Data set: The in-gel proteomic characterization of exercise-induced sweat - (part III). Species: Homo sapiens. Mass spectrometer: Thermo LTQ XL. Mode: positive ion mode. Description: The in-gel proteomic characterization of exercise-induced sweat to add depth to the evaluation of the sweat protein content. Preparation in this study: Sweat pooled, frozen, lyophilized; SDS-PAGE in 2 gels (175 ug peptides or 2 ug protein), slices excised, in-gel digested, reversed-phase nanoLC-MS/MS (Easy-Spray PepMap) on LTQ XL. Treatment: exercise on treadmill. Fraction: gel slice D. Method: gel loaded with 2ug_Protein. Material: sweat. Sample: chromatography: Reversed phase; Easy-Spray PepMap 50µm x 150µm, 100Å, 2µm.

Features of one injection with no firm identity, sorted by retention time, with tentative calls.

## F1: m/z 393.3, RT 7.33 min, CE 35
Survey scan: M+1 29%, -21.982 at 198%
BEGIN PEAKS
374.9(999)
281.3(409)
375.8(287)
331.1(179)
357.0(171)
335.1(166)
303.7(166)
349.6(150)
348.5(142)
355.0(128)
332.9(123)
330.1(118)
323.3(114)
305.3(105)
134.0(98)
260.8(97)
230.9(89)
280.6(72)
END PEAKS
Best ion formula, uncertain: C22H42NaO4+. This spectrum alone may not be enough to confirm it.

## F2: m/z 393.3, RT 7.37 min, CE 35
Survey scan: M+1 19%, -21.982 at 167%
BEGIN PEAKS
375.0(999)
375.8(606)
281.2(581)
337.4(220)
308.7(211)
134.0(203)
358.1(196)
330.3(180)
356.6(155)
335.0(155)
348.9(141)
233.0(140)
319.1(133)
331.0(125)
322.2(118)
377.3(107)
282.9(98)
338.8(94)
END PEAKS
Best ion formula, uncertain: C22H42NaO4+. This spectrum alone may not be enough to confirm it.

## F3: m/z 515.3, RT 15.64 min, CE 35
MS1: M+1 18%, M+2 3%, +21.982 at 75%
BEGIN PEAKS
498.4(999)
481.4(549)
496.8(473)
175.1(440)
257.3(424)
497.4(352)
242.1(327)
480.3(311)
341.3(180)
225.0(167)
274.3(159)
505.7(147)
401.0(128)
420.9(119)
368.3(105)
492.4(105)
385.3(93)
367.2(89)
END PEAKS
Best ion formula, uncertain: C22H43N8O6+. This spectrum alone may not be enough to confirm it.

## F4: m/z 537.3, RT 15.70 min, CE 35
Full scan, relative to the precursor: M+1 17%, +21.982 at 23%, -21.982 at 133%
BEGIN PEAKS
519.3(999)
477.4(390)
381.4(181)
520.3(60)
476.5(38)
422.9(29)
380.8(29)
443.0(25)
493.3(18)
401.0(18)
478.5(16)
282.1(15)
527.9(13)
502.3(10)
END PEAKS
Best ion formula, uncertain: C33H46O4P+. This spectrum alone may not be enough to confirm it.

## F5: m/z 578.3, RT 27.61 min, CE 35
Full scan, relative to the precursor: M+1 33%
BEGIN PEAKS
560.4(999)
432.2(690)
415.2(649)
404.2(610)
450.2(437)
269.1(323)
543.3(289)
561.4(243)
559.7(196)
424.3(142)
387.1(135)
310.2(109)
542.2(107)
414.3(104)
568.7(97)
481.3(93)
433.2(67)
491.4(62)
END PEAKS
Best ion formula, uncertain: C24H41N7NaO8+. This spectrum alone may not be enough to confirm it. Estimated probability 0.62.

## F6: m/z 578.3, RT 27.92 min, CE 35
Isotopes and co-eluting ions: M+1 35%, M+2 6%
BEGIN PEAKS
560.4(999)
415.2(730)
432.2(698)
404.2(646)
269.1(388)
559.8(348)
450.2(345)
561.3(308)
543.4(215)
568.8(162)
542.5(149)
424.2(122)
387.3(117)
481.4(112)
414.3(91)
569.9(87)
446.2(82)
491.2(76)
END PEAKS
Best ion formula, uncertain: C24H41N7NaO8+. This spectrum alone may not be enough to confirm it. Estimated probability 0.55.

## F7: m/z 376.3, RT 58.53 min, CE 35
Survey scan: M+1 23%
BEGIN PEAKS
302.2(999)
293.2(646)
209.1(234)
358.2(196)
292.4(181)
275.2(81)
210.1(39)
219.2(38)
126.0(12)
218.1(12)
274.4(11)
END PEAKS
Best ion formula, uncertain: C21H34N3O3+. This spectrum alone may not be enough to confirm it. Estimated probability 0.76.
Chance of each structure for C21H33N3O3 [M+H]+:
  CC(C)(C)C(=O)Nc1cc(NC(=O)C(C)(C)C)cc(NC(=O)C(C)(C)C)c1, p=32%
  CC(C)CC(=O)N1CCC(Oc2nc(C(C)C)nc3c2CCOCC3)CC1, p=7%
  N-[3,5-bis(2-methylbutanoylamino)phenyl]-2-methylbutanamide, CCC(C)C(=O)Nc1cc(NC(=O)C(C)CC)cc(NC(=O)C(C)CC)c1, p=3%
  something else, p=58%

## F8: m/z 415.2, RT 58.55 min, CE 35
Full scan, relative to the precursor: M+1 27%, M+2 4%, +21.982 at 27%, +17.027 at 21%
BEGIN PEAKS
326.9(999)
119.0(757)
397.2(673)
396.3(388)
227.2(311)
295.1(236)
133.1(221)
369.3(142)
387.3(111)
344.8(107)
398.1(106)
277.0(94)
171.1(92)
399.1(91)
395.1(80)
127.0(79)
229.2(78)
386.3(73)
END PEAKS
Best ion formula, uncertain: C24H31O6+. This spectrum alone may not be enough to confirm it.

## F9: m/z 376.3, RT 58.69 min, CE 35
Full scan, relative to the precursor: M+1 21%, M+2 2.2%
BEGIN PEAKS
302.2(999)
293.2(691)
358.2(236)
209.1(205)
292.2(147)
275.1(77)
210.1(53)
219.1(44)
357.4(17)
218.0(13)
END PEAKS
Best ion formula, uncertain: C21H34N3O3+. This spectrum alone may not be enough to confirm it.

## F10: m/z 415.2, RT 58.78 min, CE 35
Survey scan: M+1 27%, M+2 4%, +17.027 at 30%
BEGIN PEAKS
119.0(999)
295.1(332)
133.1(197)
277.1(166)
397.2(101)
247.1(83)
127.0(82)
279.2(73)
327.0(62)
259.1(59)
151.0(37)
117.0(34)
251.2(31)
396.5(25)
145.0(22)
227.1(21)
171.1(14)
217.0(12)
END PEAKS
Best ion formula, uncertain: C24H31O6+. This spectrum alone may not be enough to confirm it.
